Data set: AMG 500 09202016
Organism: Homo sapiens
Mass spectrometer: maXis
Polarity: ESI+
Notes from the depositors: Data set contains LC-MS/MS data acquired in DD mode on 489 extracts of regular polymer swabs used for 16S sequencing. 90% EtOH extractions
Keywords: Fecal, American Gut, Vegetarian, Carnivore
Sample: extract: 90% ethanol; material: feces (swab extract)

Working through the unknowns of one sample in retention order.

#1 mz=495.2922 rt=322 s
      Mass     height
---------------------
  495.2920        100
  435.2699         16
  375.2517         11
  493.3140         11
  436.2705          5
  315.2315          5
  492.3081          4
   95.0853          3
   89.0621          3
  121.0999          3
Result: Best ion formula, uncertain: C25H44NaO8+.

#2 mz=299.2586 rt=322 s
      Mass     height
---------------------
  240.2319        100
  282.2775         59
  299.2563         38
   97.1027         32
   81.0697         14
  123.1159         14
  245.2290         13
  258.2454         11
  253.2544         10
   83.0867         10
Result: Composition C18H35O3+; not identified further. This scan alone may not settle the call. Much of the strong signal is not assigned to this ion.

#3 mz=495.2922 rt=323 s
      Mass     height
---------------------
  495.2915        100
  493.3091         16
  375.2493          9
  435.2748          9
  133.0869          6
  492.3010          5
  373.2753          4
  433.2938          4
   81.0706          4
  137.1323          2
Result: Best ion formula, uncertain: C25H44NaO8+.

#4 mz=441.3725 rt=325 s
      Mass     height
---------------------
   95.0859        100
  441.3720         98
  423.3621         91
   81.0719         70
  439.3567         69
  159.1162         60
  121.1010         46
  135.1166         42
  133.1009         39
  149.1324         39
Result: Composition C30H49O2+; not identified further.

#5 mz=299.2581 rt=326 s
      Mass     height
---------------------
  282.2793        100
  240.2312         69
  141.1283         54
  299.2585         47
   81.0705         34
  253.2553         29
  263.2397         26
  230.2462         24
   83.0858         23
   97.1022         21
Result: Composition C18H35O3+; not identified further. This scan alone may not settle the call.

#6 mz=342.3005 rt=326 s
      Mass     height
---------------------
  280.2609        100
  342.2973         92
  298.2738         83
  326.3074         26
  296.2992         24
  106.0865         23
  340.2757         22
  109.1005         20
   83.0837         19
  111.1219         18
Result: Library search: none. Formula: undetermined. Small ions: 106.0865 C4H12NO2+.

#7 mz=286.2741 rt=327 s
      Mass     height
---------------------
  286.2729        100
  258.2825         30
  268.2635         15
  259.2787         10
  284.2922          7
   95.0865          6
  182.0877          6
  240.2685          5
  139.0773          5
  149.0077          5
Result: Best ion formula, uncertain: C17H36NO2+.

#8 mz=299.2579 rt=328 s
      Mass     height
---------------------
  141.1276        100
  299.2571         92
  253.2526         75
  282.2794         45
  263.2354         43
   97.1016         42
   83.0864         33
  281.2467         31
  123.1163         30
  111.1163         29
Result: Likely formula C18H34O3 ([M+H]+, ion C18H35O3+).
Fragment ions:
  83.0864: C6H11+
  97.1016: C7H13+
  111.1163: C8H15+
  123.1163: C9H15+
  141.1276: C9H17O+
  253.2526: C17H33O+ loss of CH2O2
  299.2571: C18H35O3+ (precursor)
Structure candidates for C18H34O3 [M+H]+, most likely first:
  10-Oxooctadecanoic acid, CCCCCCCCC(=O)CCCCCCCCC(=O)O: 0.26
  FA 18:1+1O, CCCCCCCCC1OC1CCCCCCCC(=O)O: 0.05
  something else: 0.69
